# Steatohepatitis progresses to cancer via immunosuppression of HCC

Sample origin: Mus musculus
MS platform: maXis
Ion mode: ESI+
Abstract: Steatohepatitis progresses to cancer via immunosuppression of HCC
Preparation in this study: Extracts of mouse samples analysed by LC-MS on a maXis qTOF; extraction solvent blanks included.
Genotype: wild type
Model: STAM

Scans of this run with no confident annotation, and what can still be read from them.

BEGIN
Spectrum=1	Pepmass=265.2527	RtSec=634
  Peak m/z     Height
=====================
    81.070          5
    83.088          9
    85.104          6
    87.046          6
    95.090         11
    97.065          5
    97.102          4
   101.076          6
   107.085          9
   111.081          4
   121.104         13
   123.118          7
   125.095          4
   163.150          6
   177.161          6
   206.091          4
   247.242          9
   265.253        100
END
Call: Likely formula C18H32O ([M+H]+, ion C18H33O+).

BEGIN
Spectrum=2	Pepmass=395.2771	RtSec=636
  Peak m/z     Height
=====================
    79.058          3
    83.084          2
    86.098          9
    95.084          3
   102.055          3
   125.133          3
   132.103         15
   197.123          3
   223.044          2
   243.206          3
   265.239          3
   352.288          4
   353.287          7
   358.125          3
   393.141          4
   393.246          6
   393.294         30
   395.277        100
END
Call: Fragments with one fitting formula: 132.103 C6H14NO2+, 125.133 C9H17+, 102.055 C4H8NO2+. No confident formula. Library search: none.

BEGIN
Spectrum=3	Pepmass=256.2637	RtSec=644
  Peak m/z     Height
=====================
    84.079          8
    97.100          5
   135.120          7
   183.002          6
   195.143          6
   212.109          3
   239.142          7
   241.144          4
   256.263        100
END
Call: Best ion formula, uncertain: C16H34NO+.

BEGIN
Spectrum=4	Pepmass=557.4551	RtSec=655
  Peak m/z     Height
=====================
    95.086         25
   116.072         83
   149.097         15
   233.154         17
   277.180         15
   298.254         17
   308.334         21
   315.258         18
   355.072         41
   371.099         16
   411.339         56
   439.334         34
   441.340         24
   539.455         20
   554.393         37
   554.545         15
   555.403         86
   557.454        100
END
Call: Fragments with one fitting formula: 149.097 C10H13O+, 95.086 C7H11+. No confident formula. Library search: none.

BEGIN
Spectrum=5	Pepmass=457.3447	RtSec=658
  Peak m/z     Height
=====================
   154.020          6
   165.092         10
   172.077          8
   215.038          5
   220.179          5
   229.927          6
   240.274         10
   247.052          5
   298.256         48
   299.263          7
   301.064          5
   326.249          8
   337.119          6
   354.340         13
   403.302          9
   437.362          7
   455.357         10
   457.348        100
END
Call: Fragments with one fitting formula: 165.092 C10H13O2+. No confident formula. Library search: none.

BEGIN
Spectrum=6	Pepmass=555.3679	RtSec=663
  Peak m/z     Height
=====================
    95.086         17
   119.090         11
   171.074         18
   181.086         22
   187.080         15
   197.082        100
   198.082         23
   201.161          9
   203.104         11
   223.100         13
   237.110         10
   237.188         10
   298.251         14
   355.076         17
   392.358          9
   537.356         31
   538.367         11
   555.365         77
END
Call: Fragments with one fitting formula: 95.086 C7H11+. No confident formula. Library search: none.

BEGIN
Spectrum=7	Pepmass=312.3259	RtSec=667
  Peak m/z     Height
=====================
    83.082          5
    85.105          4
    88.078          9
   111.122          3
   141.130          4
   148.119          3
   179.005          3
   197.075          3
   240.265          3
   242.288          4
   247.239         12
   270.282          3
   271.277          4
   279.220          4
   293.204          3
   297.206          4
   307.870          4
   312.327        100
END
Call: Best ion formula, uncertain: C20H42NO+. This scan alone may not settle the call.

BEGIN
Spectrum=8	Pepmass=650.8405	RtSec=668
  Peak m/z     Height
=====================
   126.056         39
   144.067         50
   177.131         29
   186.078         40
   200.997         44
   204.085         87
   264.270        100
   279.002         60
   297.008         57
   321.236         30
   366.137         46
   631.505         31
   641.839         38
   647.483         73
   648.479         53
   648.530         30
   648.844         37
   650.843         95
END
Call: Fragments with one fitting formula: 144.067 C6H10NO3+. No confident formula. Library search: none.

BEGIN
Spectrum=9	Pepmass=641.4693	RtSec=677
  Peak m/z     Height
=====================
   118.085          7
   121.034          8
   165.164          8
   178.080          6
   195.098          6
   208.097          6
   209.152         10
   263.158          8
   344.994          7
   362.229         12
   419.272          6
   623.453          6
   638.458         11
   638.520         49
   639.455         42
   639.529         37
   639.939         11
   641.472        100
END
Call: Fragments with one fitting formula: 165.164 C12H21+. No confident formula. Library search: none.

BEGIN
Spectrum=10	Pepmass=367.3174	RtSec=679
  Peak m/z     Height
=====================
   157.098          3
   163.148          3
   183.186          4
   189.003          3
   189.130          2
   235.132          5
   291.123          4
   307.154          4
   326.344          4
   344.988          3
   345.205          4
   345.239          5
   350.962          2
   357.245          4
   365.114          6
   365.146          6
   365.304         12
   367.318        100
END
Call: Best ion formula, uncertain: C21H44NaO3+. This scan alone may not settle the call.

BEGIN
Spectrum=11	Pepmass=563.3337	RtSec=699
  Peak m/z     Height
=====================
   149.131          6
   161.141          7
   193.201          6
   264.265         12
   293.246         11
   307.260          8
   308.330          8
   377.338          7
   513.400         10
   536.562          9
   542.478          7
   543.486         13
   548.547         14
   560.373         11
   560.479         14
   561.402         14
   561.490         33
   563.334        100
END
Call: No confident formula. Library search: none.

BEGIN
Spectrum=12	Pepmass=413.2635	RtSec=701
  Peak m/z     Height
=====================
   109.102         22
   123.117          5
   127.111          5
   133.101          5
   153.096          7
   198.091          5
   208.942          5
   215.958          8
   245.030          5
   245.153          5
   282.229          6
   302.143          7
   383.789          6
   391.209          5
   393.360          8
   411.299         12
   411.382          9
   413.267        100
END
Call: Fragments with one fitting formula: 133.101 C10H13+, 123.117 C9H15+, 109.102 C8H13+. No confident formula. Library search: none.

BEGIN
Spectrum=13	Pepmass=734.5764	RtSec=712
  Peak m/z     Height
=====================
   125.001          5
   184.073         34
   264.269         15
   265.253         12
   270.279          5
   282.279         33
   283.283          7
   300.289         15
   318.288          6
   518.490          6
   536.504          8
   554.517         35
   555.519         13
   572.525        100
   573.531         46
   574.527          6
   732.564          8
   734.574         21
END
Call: Precursor loses C6H10O5 to 572.525, C6H12O6 to 554.517. No confident formula. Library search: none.

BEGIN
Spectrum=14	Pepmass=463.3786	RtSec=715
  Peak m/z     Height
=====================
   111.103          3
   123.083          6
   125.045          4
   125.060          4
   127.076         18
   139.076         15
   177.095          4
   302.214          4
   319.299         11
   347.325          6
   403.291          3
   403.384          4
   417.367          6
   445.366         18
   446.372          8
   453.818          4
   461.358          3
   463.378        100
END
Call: Best ion formula, uncertain: C29H51O4+.

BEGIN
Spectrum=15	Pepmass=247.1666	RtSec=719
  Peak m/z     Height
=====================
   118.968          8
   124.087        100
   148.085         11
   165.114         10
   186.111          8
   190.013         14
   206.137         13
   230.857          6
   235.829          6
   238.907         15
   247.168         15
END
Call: Best ion formula, uncertain: C12H19N6+. This scan alone may not settle the call. Estimated probability 0.90.
Assigned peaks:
247.168 = precursor
165.114 = C8H13N4+ (loss of C4H6N2)
124.087 = C6H10N3+

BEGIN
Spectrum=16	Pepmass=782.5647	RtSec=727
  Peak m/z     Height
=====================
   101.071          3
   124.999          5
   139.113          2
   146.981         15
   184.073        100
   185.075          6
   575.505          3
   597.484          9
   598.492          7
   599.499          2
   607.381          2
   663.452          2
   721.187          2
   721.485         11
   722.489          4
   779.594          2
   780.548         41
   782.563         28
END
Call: Best ion formula, uncertain: C42H82NNaO8P+. Class: Glycerophospholipids. Another ion of the same compound would help confirm this. Estimated probability 0.89.
Assigned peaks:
782.563 = precursor
184.073 = C9H12O4+•

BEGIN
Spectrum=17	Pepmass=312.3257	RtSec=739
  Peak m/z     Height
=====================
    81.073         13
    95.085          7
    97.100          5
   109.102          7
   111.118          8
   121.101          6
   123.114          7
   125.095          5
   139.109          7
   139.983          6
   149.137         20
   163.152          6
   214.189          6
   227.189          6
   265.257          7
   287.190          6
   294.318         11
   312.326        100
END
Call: Best ion formula, uncertain: C20H42NO+.

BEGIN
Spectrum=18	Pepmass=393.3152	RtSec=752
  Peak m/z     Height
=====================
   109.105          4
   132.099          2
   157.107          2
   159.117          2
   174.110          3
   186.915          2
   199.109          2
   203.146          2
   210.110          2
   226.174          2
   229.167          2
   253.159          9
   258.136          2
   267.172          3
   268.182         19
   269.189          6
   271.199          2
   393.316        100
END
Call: Best ion formula, uncertain: C28H41O+.

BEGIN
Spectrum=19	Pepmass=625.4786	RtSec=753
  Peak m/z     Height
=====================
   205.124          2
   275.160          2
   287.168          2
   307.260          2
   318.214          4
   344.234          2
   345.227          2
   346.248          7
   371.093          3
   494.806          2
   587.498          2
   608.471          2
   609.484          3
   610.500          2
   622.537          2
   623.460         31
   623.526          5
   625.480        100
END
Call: Best ion formula, uncertain: C38H66NaO5+. Another ion of the same compound would help confirm this.

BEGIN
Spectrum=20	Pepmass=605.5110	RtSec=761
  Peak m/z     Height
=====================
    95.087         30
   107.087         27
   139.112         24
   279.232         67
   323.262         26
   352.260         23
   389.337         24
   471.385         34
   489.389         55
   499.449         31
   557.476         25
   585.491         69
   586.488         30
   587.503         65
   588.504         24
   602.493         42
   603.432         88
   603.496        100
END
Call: Best ion formula, uncertain: C38H69O5+. This scan alone may not settle the call.

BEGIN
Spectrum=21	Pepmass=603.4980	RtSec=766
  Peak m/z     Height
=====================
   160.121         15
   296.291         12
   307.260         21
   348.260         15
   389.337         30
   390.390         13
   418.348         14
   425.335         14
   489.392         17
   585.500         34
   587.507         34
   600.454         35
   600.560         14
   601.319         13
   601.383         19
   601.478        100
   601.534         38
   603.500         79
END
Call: Best ion formula, uncertain: C38H67O5+.

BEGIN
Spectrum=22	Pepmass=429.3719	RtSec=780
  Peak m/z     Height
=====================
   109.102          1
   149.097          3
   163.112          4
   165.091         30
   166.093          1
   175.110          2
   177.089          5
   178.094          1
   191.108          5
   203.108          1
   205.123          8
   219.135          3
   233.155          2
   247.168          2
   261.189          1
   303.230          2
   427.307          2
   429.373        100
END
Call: Ion formula C29H49O2+; adduct and structure open. This scan alone may not settle the call. Estimated probability 0.97.
Assigned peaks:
429.373 = precursor
233.155 = C15H21O2+
205.123 = C13H17O2+
191.108 = C12H15O2+
165.091 = C10H13O2+
163.112 = C11H15O+
149.097 = C10H13O+
109.102 = C8H13+

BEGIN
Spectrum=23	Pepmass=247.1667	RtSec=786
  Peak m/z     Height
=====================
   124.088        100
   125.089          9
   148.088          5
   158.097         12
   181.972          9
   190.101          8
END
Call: Best ion formula, uncertain: C12H19N6+. This scan alone may not settle the call. Estimated probability 0.90.
Assigned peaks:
148.088 = C8H10N3+ (loss of C4H9N3)
124.088 = C6H10N3+

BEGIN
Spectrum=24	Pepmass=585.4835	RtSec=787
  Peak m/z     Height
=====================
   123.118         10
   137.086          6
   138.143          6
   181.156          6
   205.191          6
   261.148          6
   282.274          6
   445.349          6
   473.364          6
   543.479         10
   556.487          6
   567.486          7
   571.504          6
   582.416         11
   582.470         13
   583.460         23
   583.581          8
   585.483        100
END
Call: Fragments with one fitting formula: 123.118 C9H15+. No confident formula. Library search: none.

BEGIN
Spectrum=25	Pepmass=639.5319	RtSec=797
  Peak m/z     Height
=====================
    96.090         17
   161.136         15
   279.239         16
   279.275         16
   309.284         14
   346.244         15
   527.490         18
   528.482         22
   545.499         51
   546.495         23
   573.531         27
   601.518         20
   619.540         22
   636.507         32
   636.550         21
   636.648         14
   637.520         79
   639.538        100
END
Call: Best ion formula, uncertain: C40H72NaO4+. Another ion of the same compound would help confirm this.
